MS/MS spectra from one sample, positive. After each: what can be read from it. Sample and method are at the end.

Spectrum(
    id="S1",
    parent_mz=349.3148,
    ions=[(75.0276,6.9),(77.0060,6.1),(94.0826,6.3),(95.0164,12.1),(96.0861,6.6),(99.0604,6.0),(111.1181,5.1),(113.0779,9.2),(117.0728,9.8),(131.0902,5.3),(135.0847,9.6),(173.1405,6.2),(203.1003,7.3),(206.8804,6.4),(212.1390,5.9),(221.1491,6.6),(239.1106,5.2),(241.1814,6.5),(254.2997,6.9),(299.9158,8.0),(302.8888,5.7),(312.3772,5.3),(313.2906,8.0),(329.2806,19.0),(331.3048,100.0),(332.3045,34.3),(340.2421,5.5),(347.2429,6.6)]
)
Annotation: Mass differences fit H2O to 331.3048. Low-mass fragments fit 111.1181 C8H15+. RT = 6.5 min

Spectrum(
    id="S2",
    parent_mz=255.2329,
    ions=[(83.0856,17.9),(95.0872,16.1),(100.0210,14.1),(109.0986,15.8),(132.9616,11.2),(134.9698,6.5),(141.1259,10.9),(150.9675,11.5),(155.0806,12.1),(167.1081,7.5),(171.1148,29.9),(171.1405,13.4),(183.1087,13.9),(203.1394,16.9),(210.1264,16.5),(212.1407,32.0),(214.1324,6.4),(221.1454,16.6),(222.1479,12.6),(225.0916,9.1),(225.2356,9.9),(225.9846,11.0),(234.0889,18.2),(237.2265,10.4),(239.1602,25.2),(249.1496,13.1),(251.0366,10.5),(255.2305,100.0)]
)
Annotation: Tentative composition C16H31O2+. Some main peaks are unassigned, so the spectrum may be mixed. RT = 6.6 min

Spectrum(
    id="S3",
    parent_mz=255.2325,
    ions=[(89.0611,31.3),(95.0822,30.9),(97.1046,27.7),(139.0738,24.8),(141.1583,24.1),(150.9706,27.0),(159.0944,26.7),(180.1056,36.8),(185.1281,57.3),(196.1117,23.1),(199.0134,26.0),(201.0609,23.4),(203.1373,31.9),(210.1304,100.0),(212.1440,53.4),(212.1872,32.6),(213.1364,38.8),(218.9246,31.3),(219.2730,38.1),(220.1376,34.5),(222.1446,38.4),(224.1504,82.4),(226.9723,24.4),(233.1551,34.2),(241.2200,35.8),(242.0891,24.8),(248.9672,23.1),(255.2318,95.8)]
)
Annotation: The ion is C16H31O2+. A better scan would help confirm this. Some main peaks are unassigned, so the spectrum may be mixed. RT = 6.6 min

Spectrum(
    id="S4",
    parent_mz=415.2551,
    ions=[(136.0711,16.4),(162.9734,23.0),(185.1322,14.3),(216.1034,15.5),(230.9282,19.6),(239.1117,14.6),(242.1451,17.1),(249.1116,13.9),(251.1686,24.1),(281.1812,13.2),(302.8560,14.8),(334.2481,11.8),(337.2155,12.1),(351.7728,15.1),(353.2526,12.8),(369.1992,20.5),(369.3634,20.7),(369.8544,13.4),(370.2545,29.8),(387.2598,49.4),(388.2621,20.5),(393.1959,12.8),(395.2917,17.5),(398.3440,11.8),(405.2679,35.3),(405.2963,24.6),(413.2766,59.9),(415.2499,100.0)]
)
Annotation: Mass differences fit CO to 387.2598. RT = 6.6 min

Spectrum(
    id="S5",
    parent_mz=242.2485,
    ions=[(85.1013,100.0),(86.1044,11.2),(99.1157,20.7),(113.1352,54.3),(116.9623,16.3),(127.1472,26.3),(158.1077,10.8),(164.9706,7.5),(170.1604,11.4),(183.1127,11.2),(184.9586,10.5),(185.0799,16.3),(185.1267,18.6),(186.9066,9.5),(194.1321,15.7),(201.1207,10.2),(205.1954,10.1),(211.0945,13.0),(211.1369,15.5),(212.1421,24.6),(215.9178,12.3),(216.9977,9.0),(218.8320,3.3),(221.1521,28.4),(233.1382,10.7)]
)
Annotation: Tentative composition C15H32NO+. Some main peaks are unassigned, so the spectrum may be mixed. RT = 6.6 min

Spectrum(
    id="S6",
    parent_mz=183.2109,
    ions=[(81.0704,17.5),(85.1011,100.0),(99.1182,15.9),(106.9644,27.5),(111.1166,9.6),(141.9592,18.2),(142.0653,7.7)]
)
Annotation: Tentative composition C13H27+. RT = 6.7 min.
Assigned peaks: 111.1166 = C8H15+ loss of C5H12 | 99.1182 = C7H15+ loss of C6H12 | 85.1011 = C6H13+ loss of C7H14

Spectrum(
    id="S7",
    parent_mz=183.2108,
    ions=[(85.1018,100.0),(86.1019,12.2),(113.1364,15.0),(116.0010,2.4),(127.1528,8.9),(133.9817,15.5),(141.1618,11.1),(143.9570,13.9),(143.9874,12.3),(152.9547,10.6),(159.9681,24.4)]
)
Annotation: Tentative composition C13H27+. A better scan would help confirm this. Some main peaks are unassigned, so the spectrum may be mixed. RT = 6.7 min

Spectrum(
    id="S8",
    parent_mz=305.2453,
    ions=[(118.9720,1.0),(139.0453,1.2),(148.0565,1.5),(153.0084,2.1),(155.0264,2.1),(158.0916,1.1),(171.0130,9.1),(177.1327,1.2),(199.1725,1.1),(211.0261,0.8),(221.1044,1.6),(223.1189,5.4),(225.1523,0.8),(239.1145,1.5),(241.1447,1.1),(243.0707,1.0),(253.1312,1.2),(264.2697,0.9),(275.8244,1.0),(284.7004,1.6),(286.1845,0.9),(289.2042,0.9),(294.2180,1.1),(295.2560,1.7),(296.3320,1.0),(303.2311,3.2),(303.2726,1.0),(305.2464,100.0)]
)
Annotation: Tentative composition C18H34NaO2+. This ion alone may not settle the call. RT = 6.8 min

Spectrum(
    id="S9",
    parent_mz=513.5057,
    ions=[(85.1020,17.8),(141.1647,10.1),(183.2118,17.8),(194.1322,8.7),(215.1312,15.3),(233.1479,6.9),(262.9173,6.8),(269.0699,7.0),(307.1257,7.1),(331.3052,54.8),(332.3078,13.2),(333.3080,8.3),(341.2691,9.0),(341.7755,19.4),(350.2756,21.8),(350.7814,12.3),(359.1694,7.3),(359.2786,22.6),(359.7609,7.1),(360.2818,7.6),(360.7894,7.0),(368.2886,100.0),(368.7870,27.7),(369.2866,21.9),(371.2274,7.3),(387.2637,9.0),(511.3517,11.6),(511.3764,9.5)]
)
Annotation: Low-mass fragments fit 141.1647 C10H21+, 85.1020 C6H13+. RT = 6.8 min

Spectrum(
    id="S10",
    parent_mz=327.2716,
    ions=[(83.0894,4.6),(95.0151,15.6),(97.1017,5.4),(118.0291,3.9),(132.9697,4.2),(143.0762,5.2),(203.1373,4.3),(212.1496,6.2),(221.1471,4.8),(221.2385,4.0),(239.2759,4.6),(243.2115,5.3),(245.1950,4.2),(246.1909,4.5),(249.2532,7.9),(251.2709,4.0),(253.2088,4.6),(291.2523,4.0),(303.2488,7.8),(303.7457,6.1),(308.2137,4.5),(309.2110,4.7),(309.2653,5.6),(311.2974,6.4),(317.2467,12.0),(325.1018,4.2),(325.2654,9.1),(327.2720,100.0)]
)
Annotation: Mass differences fit 2 H2O to 291.2523. Low-mass fragments fit 97.1017 C7H13+. RT = 6.8 min

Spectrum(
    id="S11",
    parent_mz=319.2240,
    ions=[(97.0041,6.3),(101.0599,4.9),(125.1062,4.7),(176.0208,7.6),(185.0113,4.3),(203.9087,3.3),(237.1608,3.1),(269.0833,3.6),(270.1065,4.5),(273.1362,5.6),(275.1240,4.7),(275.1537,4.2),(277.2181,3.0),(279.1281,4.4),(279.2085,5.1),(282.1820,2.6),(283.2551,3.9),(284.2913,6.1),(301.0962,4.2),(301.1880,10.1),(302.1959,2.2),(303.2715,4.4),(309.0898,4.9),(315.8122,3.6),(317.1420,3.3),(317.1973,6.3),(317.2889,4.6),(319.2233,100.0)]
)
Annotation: The ion is C18H32NaO3+. This ion alone may not settle the call. RT = 6.8 min

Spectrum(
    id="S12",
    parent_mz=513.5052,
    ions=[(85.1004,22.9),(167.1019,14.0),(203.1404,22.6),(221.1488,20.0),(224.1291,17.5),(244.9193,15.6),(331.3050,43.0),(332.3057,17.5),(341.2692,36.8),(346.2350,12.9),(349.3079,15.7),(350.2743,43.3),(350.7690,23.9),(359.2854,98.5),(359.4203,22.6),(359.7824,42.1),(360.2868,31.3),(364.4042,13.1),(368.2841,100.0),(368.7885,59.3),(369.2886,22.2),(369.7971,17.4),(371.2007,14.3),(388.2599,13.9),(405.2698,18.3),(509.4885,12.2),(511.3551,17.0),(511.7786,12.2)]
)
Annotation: Low-mass fragments fit 85.1004 C6H13+. RT = 6.8 min

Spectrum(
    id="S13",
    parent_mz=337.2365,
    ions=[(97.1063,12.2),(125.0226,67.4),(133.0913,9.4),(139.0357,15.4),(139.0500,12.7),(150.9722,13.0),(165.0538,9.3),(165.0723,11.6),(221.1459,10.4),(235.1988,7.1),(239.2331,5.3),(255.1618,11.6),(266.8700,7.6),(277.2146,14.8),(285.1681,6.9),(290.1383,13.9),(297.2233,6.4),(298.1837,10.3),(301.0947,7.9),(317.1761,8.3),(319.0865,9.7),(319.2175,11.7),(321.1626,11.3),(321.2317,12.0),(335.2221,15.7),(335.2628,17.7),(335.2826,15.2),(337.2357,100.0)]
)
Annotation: Candidate ion formulas, none certain: C20H33O4+, score 0.13. Mass differences fit C2H4O2 to 277.2146. RT = 6.9 min

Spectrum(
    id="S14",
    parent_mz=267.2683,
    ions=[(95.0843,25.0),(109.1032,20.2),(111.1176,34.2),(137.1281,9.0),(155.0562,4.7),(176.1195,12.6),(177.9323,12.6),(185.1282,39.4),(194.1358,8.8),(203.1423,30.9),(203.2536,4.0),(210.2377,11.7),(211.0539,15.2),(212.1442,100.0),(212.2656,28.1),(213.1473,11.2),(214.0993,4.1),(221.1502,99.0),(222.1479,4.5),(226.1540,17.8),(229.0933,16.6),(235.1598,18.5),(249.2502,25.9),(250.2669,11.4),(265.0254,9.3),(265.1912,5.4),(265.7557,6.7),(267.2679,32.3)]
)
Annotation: Tentative composition C18H35O+. A better scan would help confirm this. Some main peaks are unassigned, so the spectrum may be mixed. RT = 6.9 min

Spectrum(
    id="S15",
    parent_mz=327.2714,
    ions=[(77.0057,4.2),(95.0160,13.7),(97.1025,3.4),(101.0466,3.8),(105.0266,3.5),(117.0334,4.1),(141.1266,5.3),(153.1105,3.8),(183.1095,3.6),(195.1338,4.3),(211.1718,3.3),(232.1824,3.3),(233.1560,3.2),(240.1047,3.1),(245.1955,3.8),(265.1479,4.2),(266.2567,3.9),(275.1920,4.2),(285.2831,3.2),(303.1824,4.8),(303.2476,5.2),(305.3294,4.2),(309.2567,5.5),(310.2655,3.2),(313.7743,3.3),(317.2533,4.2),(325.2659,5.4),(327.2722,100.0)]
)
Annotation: Low-mass fragments fit 97.1025 C7H13+. RT = 6.9 min

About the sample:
Acquired on: maXis
Run type: blank
Method: C18 reverse phase, ESI positive, maXis
Dataset: Shiseido skin samples
